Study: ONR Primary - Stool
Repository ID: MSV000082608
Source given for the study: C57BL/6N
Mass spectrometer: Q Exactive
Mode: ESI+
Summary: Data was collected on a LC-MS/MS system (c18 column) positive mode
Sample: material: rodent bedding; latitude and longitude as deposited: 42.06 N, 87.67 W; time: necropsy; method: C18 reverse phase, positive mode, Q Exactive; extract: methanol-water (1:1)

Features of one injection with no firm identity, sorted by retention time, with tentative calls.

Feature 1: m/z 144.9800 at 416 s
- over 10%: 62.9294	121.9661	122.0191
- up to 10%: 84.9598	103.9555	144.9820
Likely inorganic or metal-containing ion.

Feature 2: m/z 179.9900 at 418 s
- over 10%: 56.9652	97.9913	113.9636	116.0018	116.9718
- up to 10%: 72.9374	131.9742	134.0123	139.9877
Likely inorganic or metal-containing ion.

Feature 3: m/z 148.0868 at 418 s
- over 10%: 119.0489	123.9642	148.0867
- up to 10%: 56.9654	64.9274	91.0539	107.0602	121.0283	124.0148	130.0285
Best ion formula, uncertain: C8H10N3+.
